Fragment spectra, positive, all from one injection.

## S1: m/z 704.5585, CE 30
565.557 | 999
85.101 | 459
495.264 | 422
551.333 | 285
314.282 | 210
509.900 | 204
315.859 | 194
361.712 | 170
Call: Ion formula probably C39H79NO7P+. This scan alone may not settle the call. RT 16.6 min.

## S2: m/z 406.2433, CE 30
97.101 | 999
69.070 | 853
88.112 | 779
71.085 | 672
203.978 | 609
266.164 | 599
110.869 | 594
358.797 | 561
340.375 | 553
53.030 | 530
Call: Ion formula probably C19H36NO8+. This scan alone may not settle the call. RT 16.6 min.

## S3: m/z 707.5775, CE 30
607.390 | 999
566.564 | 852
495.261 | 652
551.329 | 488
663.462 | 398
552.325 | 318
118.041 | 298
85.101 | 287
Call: Ion formula probably C39H81NO7P+. The selected precursor is its M+1 isotope peak. RT 16.6 min.

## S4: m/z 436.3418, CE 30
149.023 | 999 [C8H5O3+]
71.085 | 201 [C5H11+]
167.034 | 148 [C8H7O4+]
97.065 | 76 [C6H9O+]
Call: C26H46NO4+; most likely C26H42O4 as [M+NH4]+. No structure assigned. Class: Benzene and substituted derivatives. RT 16.6 min.
Ranked candidates for C26H42O4 [M+NH4]+: Dinonyl phthalate, CCCCCCCCCOC(=O)c1ccccc1C(=O)OCCCCCCCCC: 0.11; Octyl decyl phthalate, CCCCCCCCCCOC(=O)c1ccccc1C(=O)OCCCCCCCC: 0.05; 1-O-heptyl 2-O-undecyl benzene-1,2-dicarboxylate, CCCCCCCCCCCOC(=O)c1ccccc1C(=O)OCCCCCCC: 0.04; bis(2-ethylheptyl) benzene-1,2-dicarboxylate, CCCCCC(CC)COC(=O)c1ccccc1C(=O)OCC(CC)CCCCC: 0.03; not listed: 0.77

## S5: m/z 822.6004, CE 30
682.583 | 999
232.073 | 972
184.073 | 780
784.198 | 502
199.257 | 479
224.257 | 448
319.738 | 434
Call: Ion formula probably C47H85NO8P+. RT 16.6 min.

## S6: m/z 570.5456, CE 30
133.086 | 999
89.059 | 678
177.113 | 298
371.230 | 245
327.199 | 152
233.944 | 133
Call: Ion formula probably C35H72NO4+. This scan alone may not settle the call. RT 16.6 min.

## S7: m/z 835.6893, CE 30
184.073 | 999 [C5H15NO4P+]
831.177 | 47
104.107 | 39
564.370 | 38
454.155 | 37
Call: C46H96N2O8P+; most likely C46H95N2O8P as [M+H]+. No structure assigned. Class: Glycerophospholipids. RT 16.6 min.

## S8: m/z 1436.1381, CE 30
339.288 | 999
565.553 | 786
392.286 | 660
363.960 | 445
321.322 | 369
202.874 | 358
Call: Ion formula probably C80H161N2O14P2+. Another ion of the same compound would help confirm this. RT 16.6 min.

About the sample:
Source: Caenorhabditis elegans
MS platform: Thermo Orbitrap ID-X Tribrid
Study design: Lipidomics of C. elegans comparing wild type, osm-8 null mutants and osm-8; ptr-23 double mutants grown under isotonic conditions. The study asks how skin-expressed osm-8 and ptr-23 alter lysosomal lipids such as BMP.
This injection: time: day 1 adult; medium: NGM plates with OP50, 51 mM NaCl; method: positive mode lipidomics, C18; genotype: wild type; material: whole worms (day 1 adults)
Project: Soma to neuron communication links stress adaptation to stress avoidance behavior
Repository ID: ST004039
